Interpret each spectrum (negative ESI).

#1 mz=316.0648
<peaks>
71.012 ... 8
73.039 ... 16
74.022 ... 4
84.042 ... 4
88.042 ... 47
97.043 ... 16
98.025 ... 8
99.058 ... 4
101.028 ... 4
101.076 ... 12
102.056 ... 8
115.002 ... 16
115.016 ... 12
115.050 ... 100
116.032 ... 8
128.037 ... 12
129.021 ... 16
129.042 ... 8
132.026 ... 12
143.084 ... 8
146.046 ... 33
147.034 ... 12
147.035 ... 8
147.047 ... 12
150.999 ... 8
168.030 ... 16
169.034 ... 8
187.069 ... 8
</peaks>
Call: By mass alone: 115.002 C4H3O4-, 102.056 C4H8NO2-, 98.025 C4H4NO2-, 88.042 C3H6NO2-, 73.039 C2H5N2O-. No formula scored well. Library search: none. Retention 6.7 min.

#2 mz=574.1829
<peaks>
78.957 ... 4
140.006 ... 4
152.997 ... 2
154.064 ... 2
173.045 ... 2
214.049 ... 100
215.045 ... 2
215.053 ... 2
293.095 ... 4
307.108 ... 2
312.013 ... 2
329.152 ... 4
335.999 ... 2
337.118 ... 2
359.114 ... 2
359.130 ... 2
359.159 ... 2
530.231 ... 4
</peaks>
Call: Ranked ion formulas (unconfirmed): C30H28N3O9- (85% of fragment height). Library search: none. Retention 6.4 min.

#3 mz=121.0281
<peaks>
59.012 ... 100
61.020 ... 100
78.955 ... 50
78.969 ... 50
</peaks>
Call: Best ion formula, uncertain: C7H5O2-. A better scan would help confirm this. Some main peaks are unassigned, so the spectrum may be mixed. Retention 6.8 min.

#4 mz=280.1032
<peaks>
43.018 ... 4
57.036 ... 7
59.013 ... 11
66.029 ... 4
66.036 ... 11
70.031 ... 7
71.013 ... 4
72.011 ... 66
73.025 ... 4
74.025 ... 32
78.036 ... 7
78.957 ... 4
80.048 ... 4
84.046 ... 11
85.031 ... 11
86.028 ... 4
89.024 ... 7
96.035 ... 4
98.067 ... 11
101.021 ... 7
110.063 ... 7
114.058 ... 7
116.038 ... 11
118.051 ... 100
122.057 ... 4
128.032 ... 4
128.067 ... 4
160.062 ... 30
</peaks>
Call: Best ion formula, uncertain: C10H18NO8-. Retention 6.3 min.
Peak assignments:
  m/z 160.062 C6H10NO4-
  m/z 118.051 C4H8NO3-
  m/z 110.063 C6H8NO-
  m/z 89.024 C3H5O3-
  m/z 84.046 C4H6NO-
  m/z 78.036 C5H4N-
  m/z 74.025 C2H4NO2-
  m/z 70.031 C3H4NO-
  m/z 66.036 C4H4N-
  m/z 59.013 C2H3O2-
  m/z 57.036 C3H5O-
Possible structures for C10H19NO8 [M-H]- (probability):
  CC(O)C(NC1OC(CO)C(O)C(O)C1O)C(=O)O: 0.10
  CC(OCC1OC(O)C(O)C(O)C1O)C(N)C(=O)O: 0.07
  CC(O)C(NC1(CO)OC(CO)C(O)C1O)C(=O)O: 0.06
  not listed: 0.77

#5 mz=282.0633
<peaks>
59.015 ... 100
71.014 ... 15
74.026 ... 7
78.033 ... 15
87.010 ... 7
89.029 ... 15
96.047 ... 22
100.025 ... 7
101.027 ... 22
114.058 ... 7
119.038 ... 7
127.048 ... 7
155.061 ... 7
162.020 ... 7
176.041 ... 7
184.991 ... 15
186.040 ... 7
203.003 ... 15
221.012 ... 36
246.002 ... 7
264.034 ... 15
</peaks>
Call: By mass alone: 87.010 C3H3O3-, 74.026 C2H4NO2-, 71.014 C3H3O2-, 59.015 C2H3O2-. No formula scored well. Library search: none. Retention 6.3 min.

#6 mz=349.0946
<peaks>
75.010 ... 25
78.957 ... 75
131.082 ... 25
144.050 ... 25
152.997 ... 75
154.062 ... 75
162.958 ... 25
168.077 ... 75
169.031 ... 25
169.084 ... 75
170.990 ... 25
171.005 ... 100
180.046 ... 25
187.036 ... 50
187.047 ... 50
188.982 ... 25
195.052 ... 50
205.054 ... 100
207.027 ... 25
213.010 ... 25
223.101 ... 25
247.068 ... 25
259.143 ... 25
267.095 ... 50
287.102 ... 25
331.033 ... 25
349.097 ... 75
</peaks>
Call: Mass differences fit C6H12O6 to 169.031. By mass alone: 75.010 C2H3O3-. No formula scored well. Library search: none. Retention 6.3 min.

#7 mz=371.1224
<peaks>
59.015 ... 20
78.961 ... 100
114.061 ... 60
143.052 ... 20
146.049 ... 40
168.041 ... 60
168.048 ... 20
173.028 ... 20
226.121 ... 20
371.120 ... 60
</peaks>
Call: Mass differences fit C8H13NO5 to 168.041. By mass alone: 59.015 C2H3O2-. No formula scored well. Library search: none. Retention 6.7 min.

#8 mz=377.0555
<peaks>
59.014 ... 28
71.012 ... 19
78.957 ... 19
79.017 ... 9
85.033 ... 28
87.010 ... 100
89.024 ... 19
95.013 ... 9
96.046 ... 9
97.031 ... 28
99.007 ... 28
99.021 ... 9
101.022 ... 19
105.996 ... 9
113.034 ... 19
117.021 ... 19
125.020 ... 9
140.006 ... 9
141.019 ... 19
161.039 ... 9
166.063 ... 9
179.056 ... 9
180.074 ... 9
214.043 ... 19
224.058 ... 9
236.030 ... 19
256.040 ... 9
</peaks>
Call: By mass alone: 113.034 C4H5N2O2-, 89.024 C3H5O3-, 87.010 C3H3O3-, 59.014 C2H3O2-. Ranked ion formulas (unconfirmed): C16H14FN4O2S2- (100% of fragment height). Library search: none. The spectrum may be mixed. Retention 6.4 min.

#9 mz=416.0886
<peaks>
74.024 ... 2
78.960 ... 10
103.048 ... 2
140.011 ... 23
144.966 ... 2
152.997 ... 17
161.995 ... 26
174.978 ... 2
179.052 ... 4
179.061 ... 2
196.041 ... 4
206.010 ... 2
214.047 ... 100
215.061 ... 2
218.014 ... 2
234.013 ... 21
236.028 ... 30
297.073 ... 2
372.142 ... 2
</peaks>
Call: Mass differences fit C6H12O6 to 236.028. Ranked ion formulas (unconfirmed): C19H18ClF3NO4- (95% of fragment height); C20H19NO7P- (92% of fragment height). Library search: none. Retention 6.4 min.

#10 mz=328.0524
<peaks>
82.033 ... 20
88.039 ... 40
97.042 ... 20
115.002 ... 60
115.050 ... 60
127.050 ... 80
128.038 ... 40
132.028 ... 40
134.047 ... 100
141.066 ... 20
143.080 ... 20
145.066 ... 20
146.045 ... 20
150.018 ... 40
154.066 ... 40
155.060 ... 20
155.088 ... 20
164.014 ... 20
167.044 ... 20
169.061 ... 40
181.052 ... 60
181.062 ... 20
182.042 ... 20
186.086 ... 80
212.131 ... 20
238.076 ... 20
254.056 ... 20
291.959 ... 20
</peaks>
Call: By mass alone: 115.002 C4H3O4-, 97.042 C4H5N2O-, 88.039 C3H6NO2-. No formula scored well. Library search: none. Retention 6.8 min.

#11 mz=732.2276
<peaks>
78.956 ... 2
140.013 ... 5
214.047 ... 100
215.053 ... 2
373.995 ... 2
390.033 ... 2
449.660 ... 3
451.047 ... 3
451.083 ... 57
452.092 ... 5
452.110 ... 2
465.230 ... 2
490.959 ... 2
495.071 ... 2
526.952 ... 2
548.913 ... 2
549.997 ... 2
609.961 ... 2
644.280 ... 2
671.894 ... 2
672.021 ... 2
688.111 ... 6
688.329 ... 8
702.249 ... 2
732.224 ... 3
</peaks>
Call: Ranked ion formulas (unconfirmed): C38H38NO14- (63% of fragment height). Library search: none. Retention 6.4 min.

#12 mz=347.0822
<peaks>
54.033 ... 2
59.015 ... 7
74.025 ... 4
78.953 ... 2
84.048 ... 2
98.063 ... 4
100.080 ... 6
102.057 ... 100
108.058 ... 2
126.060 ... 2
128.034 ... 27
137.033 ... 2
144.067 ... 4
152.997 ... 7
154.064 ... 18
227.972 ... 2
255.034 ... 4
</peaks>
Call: By mass alone: 102.057 C4H8NO2-, 59.015 C2H3O2-. No formula scored well. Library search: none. Retention 6.6 min.

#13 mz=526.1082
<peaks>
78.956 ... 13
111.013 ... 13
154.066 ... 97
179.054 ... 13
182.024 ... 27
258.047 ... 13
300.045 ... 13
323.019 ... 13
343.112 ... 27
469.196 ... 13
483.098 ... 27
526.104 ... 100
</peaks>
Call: Mass differences fit HNCO to 483.098. Ranked ion formulas (unconfirmed): C19H28NO12S2- (93% of fragment height). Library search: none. Retention 6.5 min.

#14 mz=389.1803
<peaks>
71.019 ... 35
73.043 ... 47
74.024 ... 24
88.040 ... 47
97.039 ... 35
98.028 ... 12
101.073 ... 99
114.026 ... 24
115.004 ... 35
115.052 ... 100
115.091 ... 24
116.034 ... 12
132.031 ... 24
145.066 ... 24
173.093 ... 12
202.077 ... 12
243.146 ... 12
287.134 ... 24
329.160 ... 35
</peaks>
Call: Mass differences fit C2H4O2 to 329.160. By mass alone: 116.034 C4H6NO3-, 115.004 C4H3O4-, 101.073 C4H9N2O-, 88.040 C3H6NO2-, 74.024 C2H4NO2-. No formula scored well. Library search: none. Retention 6.7 min.

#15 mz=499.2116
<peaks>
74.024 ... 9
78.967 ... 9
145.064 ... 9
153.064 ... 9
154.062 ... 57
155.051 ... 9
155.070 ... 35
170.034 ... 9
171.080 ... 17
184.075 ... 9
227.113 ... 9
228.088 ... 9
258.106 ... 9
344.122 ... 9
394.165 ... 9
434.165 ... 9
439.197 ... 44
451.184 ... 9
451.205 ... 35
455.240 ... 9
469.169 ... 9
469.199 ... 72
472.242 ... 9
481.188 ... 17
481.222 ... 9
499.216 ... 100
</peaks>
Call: Mass differences fit CH2O to 469.199, CH4S to 451.205. By mass alone: 74.024 C2H4NO2-. No formula scored well. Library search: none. Retention 6.6 min.

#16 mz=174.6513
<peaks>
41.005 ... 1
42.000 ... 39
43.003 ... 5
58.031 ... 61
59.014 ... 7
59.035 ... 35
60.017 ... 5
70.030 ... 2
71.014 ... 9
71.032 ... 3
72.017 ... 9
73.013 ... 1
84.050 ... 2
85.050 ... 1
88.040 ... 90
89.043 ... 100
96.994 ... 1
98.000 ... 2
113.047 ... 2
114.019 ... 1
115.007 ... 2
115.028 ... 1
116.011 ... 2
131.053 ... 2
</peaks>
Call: No formula scored well. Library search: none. The spectrum may be mixed. Retention 6.7 min.

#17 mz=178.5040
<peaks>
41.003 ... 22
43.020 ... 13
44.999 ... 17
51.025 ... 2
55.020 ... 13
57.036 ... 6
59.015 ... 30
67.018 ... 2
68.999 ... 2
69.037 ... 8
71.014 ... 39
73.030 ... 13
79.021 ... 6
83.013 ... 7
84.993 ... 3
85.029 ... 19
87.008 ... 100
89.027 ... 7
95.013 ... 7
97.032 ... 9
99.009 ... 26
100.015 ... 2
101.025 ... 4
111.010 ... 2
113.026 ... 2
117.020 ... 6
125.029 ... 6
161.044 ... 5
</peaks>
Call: No formula scored well. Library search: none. The spectrum may be mixed. Retention 6.3 min.

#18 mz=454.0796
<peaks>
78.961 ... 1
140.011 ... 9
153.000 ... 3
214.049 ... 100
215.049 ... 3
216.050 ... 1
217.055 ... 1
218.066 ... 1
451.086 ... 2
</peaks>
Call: Ranked ion formulas (unconfirmed): C19H20NO10S- (89% of fragment height). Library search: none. Retention 6.4 min.

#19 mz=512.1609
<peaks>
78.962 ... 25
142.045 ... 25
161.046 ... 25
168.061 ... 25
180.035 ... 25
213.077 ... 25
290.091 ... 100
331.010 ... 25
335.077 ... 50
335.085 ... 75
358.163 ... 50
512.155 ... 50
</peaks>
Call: Ranked ion formulas (unconfirmed): C23H30NO10S- (93% of fragment height). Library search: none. Retention 6.8 min.

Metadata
Source: Homo sapiens
Mass spectrometer: ABI Sciex 6600 TripleTOF
Preparation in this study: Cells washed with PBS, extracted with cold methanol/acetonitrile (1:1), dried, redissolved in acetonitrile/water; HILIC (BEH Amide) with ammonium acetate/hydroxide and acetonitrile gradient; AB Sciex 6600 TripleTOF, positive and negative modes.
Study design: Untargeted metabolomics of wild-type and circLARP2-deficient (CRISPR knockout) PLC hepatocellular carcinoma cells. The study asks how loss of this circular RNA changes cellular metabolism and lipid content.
Run details: strain: PLC/PRF/5 (PLC) hepatocellular carcinoma cell line; genotype: circLARP2 knockout; material: Cultured cells; chromatography: HILIC; ACQUITY UPLC BEH Amide (100 x 2.1mm,1.7um)
Study: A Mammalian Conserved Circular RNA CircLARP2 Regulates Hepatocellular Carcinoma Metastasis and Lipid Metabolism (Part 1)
